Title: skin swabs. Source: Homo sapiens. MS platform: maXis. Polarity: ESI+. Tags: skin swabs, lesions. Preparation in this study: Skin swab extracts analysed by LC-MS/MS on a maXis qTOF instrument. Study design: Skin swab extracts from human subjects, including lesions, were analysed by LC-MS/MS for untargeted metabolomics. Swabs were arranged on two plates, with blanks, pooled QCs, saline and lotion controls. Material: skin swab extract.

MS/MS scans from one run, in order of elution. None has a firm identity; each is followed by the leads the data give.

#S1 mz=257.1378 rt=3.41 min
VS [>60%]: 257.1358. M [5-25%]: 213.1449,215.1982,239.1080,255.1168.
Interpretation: Ion formula C11H22NaO5+; adduct and structure open. Another ion of the same compound would help confirm this.

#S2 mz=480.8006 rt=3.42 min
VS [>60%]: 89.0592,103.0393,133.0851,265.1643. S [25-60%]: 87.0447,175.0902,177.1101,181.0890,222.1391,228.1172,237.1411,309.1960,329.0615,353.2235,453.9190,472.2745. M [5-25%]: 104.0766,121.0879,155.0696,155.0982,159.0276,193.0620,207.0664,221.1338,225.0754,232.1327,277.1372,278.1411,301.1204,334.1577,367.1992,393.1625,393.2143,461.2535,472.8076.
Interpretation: Low-mass fragments fit 89.0592 C4H9O2+, 87.0447 C4H7O2+. Commonly read as 89.0592 (polyethylene glycol unit), though other structures fit. No formula scored well. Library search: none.

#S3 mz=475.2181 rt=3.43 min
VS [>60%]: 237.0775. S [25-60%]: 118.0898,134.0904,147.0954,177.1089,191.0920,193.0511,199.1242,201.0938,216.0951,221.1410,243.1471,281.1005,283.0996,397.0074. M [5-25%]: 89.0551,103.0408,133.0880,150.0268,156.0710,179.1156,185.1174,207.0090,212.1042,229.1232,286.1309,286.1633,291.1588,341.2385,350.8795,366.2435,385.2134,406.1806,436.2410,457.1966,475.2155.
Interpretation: Tentative composition C22H35O11+. Another ion of the same compound would help confirm this.

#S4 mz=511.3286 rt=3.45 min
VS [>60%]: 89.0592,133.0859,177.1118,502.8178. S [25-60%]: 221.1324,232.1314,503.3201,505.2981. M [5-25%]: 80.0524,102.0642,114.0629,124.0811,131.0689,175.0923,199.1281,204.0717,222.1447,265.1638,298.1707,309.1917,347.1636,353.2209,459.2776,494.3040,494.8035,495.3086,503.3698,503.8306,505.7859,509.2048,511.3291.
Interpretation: Precursor loses NH3 to 494.3040. Low-mass fragments fit 102.0642 C3H8N3O+, 89.0592 C4H9O2+. Commonly read as 89.0592 (polyethylene glycol unit), though other structures fit. No formula scored well. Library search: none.

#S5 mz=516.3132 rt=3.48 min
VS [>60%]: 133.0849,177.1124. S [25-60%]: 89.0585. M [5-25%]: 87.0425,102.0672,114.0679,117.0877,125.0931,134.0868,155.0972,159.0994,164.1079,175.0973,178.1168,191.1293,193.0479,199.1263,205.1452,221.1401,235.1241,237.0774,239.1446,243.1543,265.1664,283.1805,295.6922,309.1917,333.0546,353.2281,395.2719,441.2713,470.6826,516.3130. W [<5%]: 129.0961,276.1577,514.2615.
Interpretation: Low-mass fragments fit 89.0585 C4H9O2+, 87.0425 C4H7O2+. Commonly read as 89.0585 (polyethylene glycol unit), though other structures fit. No formula scored well. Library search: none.

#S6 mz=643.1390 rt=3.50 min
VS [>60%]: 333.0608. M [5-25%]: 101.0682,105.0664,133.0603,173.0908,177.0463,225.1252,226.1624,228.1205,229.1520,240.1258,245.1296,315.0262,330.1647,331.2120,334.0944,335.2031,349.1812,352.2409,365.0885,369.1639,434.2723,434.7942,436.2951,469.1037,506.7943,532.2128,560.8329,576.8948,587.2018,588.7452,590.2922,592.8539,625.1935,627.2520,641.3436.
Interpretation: Tentative composition C24H28N8NaO8S2+. This scan alone may not settle the call. Estimated probability 0.73.

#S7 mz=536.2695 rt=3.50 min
VS [>60%]: 133.0853 [C6H13O3+],177.1115 [C8H17O4+]. S [25-60%]: 89.0579 [C4H9O2+],193.0508 [C10H9O4+],333.0617. M [5-25%]: 80.0542,87.0437 [C4H7O2+],90.0625,102.0650,117.0897 [C6H13O2+],145.0961,178.1129,194.0503,221.1375 [C10H21O5+],228.1203 [C11H18NO4+],237.0714,243.1541,248.1573,265.1599 [C19H21O+],283.1642,309.1874,340.7379,415.2568,516.2975,519.2368 [C24H39O12+ (NH3 lost)],520.2336 [C23H38NO12+ (CH4 lost)],524.8248,524.8541,525.8203,527.3082,533.3355.
Interpretation: Tentative composition C24H42NO12+. Estimated probability 0.58.

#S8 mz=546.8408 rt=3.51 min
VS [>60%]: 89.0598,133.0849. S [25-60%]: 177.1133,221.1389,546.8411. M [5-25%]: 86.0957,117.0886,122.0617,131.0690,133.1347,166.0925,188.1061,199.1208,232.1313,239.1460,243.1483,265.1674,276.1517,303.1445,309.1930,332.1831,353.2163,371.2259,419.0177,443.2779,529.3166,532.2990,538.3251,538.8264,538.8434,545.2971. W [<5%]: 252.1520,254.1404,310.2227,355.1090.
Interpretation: Low-mass fragments fit 133.1347 C6H17N2O+, 89.0598 C4H9O2+, 86.0957 C5H12N+. Commonly read as 89.0598 (polyethylene glycol unit), though other structures fit. No formula scored well. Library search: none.

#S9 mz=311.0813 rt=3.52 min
VS [>60%]: 311.0805 [C12H15N4O4S+ (precursor)]. M [5-25%]: 92.0504 [C6H6N+],101.0566,127.1442,156.0117 [C6H6NO2S+],156.0758 [C6H10N3O2+],165.1602,191.0717,192.1027 [C11H14NO2+],218.0209,219.0261,275.1298. W [<5%]: 108.0424,121.0364,148.1214,155.0694 [C8H11O3+],157.0781,246.1171,247.1291,247.1530,261.1470,264.1526,275.1729,287.0500,294.1290,294.2069.
Interpretation: [M+H]+ of C12H14N4O4S; best candidate, uncertain: Sulfadimethoxine, COc1cc(NS(=O)(=O)c2ccc(N)cc2)nc(OC)n1. Likely class: Benzene and substituted derivatives. Estimated probability 0.59.
Candidates for C12H14N4O4S [M+H]+, with the chance of each: Sulfadimethoxine, COc1cc(NS(=O)(=O)c2ccc(N)cc2)nc(OC)n1, p=0.59; Sulfadoxine, COc1ncnc(NS(=O)(=O)c2ccc(N)cc2)c1OC, p=0.10; sulphamoprine, COc1cc(OC)nc(NS(=O)(=O)c2ccc(N)cc2)n1, p=0.06; something else, p=0.25

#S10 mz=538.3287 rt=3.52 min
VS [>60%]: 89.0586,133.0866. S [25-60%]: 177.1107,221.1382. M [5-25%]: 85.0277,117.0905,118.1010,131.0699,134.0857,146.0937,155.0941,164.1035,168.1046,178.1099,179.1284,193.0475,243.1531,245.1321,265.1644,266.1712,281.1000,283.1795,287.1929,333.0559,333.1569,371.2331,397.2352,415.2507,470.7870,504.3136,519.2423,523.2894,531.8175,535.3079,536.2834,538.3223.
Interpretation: Low-mass fragments fit 89.0586 C4H9O2+. Commonly read as 89.0586 (polyethylene glycol unit), though other structures fit. Ranked ion formulas (unconfirmed): C29H49NO6P+, score 0.19. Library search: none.

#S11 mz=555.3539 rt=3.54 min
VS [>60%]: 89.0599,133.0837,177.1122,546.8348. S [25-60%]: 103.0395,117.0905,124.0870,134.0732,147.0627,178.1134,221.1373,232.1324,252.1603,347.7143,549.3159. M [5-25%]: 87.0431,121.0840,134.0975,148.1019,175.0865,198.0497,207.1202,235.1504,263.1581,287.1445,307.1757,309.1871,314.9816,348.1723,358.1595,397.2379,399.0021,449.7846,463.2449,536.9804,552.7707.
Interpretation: Low-mass fragments fit 121.0840 C5H13O3+, 89.0599 C4H9O2+, 87.0431 C4H7O2+. Commonly read as 89.0599 (polyethylene glycol unit), though other structures fit. No formula scored well. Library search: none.

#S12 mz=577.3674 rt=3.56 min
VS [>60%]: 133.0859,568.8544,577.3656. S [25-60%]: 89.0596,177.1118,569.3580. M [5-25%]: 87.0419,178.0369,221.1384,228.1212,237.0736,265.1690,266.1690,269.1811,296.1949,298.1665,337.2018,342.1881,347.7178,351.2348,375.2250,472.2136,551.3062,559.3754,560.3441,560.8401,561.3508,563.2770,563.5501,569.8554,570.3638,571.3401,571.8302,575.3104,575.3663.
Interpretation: Precursor loses NH3 to 560.3441. Low-mass fragments fit 89.0596 C4H9O2+. Commonly read as 89.0596 (polyethylene glycol unit), though other structures fit. No formula scored well. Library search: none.

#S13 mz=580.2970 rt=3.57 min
VS [>60%]: 133.0855 [C6H13O3+],177.1115 [C8H17O4+]. S [25-60%]: 89.0596 [C4H9O2+],193.0506 [C10H9O4+],199.1254,243.1496,265.1629 [C12H25O6+]. M [5-25%]: 87.0432 [C4H7O2+],131.0734,134.0856,136.0729,144.0810,219.1293,221.1361 [C10H21O5+],223.1512 [C10H23O5+],226.1096 [C11H16NO4+],232.1268,237.0742 [C12H13O5+],254.1422,265.1991 [C13H29O5+],274.1827 [C17H24NO2+],276.1556,283.1759 [C12H27O7+],307.1705 [C21H23O2+],327.2039,393.2000,529.3250,563.2673 [C26H43O13+ (NH3 lost)],564.2729,568.8567,571.3270,571.8307,572.3420,577.3953,577.8727,578.3641.
Interpretation: Tentative composition C26H46NO13+. Estimated probability 0.67.
Candidates for C26H42O13 [M+NH4]+, with the chance of each: O=C(O)c1ccccc1C(=O)OCCOCCOCCOCCOCCOCCOCCOCCOCCO (in silico), p=0.17; something else, p=0.83

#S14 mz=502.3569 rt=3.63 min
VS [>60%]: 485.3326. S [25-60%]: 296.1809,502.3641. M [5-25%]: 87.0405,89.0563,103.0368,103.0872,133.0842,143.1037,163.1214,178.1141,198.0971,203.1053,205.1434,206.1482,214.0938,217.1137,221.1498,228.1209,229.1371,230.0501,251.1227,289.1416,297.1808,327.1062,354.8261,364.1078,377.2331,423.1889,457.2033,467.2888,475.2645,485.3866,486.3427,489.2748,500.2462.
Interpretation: Precursor loses NH3 to 485.3326. Low-mass fragments fit 103.0872 C4H11N2O+. No formula scored well. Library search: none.

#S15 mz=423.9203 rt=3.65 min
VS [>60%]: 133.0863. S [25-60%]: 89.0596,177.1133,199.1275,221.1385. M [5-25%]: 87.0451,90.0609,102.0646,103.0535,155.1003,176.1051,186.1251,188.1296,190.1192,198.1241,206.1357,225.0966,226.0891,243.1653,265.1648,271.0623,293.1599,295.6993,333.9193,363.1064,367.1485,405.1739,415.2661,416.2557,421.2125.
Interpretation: Low-mass fragments fit 89.0596 C4H9O2+, 87.0451 C4H7O2+. Commonly read as 89.0596 (polyethylene glycol unit), though other structures fit. No formula scored well. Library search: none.

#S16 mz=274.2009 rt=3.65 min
VS [>60%]: 274.2019 [C14H28NO4+ (precursor)]. S [25-60%]: 188.1278 [C9H18NO3+ (C5H10O lost)]. M [5-25%]: 144.1385 [C8H18NO+]. W [<5%]: 86.0927,107.0822,124.1159,125.0189,142.0867 [C7H12NO2+],152.1060,170.1259,174.1084,183.1727 [C12H23O+ (C2H5NO3 lost)],189.1286,209.1543 [C13H21O2+ (CH7NO2 lost)],217.1461,219.0993,220.9603,223.1269,229.1637,233.0053,239.9527,255.1461.
Interpretation: Tentative composition C14H28NO4+. This scan alone may not settle the call. Estimated probability 0.83.
